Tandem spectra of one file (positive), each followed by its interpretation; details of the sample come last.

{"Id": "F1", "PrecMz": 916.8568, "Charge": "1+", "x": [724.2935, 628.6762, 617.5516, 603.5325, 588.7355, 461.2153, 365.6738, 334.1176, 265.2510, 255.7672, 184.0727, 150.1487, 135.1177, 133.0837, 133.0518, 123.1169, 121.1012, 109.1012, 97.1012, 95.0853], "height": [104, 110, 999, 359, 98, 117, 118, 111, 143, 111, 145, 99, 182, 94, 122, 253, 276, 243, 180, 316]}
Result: Ion formula probably C59H112NO5+. Elutes at 72.8 min.

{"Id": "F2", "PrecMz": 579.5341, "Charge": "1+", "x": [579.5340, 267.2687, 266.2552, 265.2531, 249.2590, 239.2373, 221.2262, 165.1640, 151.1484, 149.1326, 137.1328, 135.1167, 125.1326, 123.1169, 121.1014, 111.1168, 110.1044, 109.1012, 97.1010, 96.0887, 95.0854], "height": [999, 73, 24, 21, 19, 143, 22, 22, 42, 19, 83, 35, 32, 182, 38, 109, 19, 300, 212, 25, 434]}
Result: Ion formula probably C37H71O4+. Elutes at 72.8 min.
Peaks: 579.5340 C37H71O4+ precursor; 267.2687 C18H35O+; 265.2531 C18H33O+; 249.2590 C18H33+; 239.2373 C16H31O+; 221.2262 C16H29+; 165.1640 C12H21+; 151.1484 C11H19+; 149.1326 C11H17+; 137.1328 C10H17+; 135.1167 C10H15+; 125.1326 C9H17+; 123.1169 C9H15+; 121.1014 C9H13+; 111.1168 C8H15+; 109.1012 C8H13+; 97.1010 C7H13+; 95.0854 C7H11+

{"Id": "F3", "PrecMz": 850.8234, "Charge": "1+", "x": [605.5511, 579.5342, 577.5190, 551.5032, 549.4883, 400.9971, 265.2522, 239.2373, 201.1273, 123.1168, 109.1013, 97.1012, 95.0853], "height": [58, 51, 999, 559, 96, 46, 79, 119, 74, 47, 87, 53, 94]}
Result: Ion formula probably C54H108NO5+. This scan alone may not settle the call. Elutes at 72.9 min.

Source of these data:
Source: Homo sapiens
Instrument: LTQ Orbitrap Velos
Treatment: mock infection
Method: lipidomics, positive mode
Material: Calu-3 2B4 cells
Time: 0 hours
Data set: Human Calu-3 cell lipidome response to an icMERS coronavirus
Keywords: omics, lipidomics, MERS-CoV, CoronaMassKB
